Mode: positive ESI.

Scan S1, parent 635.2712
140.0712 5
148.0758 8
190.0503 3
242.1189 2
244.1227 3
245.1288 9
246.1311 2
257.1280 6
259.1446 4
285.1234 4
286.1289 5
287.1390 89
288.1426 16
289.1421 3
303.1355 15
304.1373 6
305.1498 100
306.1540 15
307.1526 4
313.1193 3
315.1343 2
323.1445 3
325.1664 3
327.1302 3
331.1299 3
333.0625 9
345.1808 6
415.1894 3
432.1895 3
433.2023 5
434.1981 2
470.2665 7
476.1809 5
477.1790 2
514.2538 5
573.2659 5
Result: Fragment formulas: 305.1498 C16H21N2O4+, 303.1355 C16H19N2O4+, 287.1390 C16H19N2O3+. C33H39N4O9+; most likely C33H38N4O9 as [M+H]+. No structure assigned. Class: Tetrapyrroles and derivatives. (p = 0.76). RT = 237 s

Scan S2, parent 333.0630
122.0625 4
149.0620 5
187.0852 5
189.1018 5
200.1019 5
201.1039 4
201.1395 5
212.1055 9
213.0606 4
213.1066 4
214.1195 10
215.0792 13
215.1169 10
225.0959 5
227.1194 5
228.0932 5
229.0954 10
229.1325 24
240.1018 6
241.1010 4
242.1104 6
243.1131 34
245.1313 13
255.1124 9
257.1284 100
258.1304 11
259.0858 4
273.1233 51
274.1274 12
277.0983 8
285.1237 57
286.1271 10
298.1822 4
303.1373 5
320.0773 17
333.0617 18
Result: Ion formula C12H14N4NaO4S+; adduct and structure open. This ion alone may not settle the call. Some main peaks are unassigned, so the spectrum may be mixed. RT = 237 s

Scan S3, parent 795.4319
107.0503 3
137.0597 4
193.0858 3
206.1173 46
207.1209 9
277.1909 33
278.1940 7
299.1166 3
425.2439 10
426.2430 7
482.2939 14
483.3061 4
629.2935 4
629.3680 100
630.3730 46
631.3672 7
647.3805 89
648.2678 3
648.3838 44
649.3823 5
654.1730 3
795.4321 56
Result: Assigned ions: 426.2430 C29H32NO2+, 425.2439 C25H33N2O4+, 277.1909 C16H25N2O2+, 206.1173 C12H16NO2+. Tentatively O=C(CCc1ccc(O)cc1)NCCCN(CCCCN(CCCNC(=O)CCc1ccc(O)cc1)C(=O)CCc1ccc(O)cc1)C(=O)CCc1ccc(O)cc1 (C46H58N4O8, [M+H]+). (p = 0.54). RT = 266 s.
Possible structures for C46H58N4O8 [M+H]+ (probability): O=C(CCc1ccc(O)cc1)NCCCN(CCCCN(CCCNC(=O)CCc1ccc(O)cc1)C(=O)CCc1ccc(O)cc1)C(=O)CCc1ccc(O)cc1 0.54; not listed 0.46

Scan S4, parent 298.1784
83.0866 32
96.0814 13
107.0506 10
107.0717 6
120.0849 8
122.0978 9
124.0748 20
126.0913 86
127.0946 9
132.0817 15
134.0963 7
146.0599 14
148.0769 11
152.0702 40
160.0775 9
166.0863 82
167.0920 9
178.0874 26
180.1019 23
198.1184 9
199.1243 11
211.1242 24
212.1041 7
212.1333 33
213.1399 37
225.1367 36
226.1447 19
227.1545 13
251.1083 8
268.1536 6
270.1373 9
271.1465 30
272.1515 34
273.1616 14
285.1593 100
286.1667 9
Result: By mass alone: 134.0963 C9H12N+, 132.0817 C9H10N+, 122.0978 C8H12N+, 96.0814 C6H10N+, 83.0866 C6H11+. RT = 248 s

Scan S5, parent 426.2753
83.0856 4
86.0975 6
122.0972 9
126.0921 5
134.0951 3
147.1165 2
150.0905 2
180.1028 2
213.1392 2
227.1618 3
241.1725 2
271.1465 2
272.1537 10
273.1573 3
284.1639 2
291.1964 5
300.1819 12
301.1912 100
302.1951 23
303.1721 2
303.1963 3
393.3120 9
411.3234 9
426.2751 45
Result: Ion formula probably C25H36N3O3+. (p = 0.69). RT = 262 s

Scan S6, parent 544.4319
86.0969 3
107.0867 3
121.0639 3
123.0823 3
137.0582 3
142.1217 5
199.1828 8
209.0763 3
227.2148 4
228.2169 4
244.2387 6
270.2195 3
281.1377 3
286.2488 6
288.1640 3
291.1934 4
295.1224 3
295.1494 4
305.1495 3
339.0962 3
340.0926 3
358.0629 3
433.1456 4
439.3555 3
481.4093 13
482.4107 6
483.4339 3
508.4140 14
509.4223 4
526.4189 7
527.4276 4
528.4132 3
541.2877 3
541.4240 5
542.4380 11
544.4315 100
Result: Precursor loses 2 H2O to 508.4140. By mass alone: 107.0867 C8H11+, 86.0969 C5H12N+. Possible markers: 86.0969 (leucine or isoleucine immonium). RT = 253 s

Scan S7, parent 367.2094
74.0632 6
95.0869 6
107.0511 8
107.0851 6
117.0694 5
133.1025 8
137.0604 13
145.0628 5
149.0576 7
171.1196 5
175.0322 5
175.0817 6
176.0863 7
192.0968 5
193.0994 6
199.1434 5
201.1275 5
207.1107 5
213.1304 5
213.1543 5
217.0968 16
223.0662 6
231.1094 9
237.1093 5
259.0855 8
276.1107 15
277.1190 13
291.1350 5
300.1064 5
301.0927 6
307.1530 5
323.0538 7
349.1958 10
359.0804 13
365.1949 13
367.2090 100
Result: Ion formula probably C18H32NaO6+. This scan alone may not settle the call. RT = 243 s

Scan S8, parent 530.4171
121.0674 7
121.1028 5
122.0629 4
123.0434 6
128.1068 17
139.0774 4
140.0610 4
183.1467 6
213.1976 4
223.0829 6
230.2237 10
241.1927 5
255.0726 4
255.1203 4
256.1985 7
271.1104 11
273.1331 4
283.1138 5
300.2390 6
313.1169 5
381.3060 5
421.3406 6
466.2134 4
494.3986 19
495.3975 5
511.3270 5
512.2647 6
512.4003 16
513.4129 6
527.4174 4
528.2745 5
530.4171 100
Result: Ion formula C28H56N3O6+; adduct and structure open. This scan alone may not settle the call. RT = 247 s

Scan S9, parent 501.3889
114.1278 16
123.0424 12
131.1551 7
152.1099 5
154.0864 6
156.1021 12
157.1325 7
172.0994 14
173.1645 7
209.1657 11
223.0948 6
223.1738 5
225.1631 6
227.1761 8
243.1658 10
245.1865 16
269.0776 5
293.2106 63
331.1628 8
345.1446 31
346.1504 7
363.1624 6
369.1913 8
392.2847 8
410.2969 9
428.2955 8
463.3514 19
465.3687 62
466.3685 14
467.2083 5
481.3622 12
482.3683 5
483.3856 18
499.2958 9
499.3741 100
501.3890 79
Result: Precursor loses 2 H2O to 465.3687. By mass alone: 131.1551 C7H19N2+, 114.1278 C7H16N+. RT = 266 s

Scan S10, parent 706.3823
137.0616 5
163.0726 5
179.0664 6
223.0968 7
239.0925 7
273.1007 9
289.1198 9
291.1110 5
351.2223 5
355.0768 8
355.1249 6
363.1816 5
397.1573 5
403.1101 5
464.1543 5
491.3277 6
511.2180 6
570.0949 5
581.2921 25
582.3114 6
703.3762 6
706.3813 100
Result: Ion formula probably C36H53N5NaO8+. This scan alone may not settle the call. (p = 0.63). RT = 262 s

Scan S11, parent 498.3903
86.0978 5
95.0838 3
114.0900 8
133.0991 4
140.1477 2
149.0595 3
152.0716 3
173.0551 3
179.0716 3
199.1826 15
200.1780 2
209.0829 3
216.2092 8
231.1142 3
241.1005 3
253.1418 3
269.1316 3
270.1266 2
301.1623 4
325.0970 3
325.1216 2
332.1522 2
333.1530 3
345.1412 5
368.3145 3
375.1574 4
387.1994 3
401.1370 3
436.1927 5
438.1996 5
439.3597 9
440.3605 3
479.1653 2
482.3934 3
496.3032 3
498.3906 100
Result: Ion formula probably C27H52N3O5+. This ion alone may not settle the call. RT = 247 s

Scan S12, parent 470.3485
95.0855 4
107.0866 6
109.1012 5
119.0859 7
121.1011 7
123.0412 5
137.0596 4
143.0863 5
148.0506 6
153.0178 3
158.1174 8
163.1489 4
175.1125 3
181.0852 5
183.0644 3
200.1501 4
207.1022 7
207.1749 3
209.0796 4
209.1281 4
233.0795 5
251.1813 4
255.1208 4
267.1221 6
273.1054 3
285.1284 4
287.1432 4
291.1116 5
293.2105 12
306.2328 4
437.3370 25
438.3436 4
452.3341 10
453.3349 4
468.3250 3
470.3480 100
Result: Ion formula probably C26H48NO6+. RT = 263 s

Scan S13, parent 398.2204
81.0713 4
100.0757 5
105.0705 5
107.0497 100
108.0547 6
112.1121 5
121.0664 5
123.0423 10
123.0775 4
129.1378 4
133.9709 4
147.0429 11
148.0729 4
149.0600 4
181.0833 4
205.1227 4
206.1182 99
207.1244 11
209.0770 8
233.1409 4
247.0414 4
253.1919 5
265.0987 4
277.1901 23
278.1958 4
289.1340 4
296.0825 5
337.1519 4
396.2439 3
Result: By mass alone: 112.1121 C7H14N+, 107.0497 C7H7O+. RT = 266 s

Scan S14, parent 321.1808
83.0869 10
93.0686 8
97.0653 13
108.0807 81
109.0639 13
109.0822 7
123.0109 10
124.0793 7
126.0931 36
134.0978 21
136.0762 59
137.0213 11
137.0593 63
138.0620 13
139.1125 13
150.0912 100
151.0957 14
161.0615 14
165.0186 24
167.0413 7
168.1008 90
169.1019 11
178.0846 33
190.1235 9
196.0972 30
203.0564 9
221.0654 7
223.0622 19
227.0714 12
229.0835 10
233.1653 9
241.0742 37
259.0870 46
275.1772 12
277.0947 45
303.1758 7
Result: C17H25N2O4+; most likely C17H24N2O4 as [M+H]+. No structure assigned. (p = 0.78). RT = 240 s

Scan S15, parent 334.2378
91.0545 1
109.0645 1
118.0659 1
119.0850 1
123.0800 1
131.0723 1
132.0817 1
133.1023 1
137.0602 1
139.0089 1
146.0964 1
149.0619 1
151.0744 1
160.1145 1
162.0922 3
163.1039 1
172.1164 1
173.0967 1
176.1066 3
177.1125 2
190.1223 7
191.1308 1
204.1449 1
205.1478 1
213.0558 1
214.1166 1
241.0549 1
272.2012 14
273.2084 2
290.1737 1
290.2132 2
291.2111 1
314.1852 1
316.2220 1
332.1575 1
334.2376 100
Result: C20H32NO3+; most likely C20H31NO3 as [M+H]+. No structure assigned. (p = 0.82). RT = 253 s.
Possible structures for C20H31NO3 [M+H]+ (probability): CC12CCC3C4CCC(=NOCCO)C=C4CCC3C1CCC2O (in silico) 0.19; not listed 0.81

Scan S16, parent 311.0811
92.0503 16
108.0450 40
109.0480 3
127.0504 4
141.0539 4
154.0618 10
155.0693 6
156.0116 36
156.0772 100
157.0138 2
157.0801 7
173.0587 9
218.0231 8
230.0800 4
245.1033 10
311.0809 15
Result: Fragment formulas: 156.0772 C6H10N3O2+, 156.0116 C6H6NO2S+, 108.0450 C6H6NO+, 92.0503 C6H6N+. [M+H]+ of C12H14N4O4S, probably Sulfadimethoxine, COc1cc(NS(=O)(=O)c2ccc(N)cc2)nc(OC)n1. (p = 0.79). RT = 236 s.
Possible structures for C12H14N4O4S [M+H]+ (probability): Sulfadimethoxine, COc1cc(NS(=O)(=O)c2ccc(N)cc2)nc(OC)n1 0.79; sulphamoprine, COc1cc(OC)nc(NS(=O)(=O)c2ccc(N)cc2)n1 0.09; Sulfadoxine, COc1ncnc(NS(=O)(=O)c2ccc(N)cc2)c1OC 0.05; not listed 0.07

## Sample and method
Organism: Ceratotherium simum simum
Mass spectrometer: maXis
Study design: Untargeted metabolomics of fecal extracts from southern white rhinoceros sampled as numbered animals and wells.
Material: feces
Method: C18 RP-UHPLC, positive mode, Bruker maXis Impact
Extract: methanol
Project: SD Zoo - TheWilds - Maxis
Repository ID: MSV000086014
